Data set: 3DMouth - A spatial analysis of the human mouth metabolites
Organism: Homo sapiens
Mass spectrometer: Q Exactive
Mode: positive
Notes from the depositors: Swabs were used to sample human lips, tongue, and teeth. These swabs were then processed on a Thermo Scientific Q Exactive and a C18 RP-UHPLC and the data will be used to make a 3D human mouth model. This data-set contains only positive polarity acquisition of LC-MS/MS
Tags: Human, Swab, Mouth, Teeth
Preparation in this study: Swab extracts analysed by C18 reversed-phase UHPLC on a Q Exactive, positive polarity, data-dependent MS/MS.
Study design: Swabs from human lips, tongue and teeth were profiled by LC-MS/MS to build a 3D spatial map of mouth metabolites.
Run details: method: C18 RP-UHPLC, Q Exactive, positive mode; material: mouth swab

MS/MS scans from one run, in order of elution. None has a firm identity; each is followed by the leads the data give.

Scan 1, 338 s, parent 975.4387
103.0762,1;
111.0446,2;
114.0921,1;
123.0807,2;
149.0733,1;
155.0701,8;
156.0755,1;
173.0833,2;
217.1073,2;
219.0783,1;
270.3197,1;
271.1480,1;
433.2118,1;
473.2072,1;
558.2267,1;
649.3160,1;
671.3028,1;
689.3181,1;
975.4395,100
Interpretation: Ion formula probably C44H72NaO22+. This ion alone may not settle the call.
Assigned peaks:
  975.4395 = C44H72NaO22+ precursor
  671.3028 = C25H51O20+
  219.0783 = C14H12NaO+
  217.1073 = C10H17O5+
  123.0807 = C8H11O+
  111.0446 = C6H7O2+
  103.0762 = C5H11O2+

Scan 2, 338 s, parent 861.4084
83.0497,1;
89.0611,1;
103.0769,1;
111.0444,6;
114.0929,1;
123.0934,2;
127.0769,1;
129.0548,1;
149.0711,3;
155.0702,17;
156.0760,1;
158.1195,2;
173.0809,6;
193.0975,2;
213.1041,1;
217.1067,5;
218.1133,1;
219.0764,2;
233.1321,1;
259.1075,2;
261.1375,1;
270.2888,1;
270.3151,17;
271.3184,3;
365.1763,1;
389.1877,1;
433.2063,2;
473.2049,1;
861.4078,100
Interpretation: Low-mass fragments fit 127.0769 C7H11O2+, 114.0929 C6H12NO+, 103.0769 C5H11O2+. Formula: undetermined. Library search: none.

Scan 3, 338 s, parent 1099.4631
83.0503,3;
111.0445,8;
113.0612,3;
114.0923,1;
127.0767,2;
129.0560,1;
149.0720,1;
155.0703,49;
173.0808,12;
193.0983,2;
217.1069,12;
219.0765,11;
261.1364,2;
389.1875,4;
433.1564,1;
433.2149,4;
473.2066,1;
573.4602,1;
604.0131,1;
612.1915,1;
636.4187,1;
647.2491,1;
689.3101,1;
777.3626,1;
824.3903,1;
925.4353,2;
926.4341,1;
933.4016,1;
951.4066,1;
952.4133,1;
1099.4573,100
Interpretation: Low-mass fragments fit 113.0612 C6H9O2+, 83.0503 C5H7O+. Formula: undetermined. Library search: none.
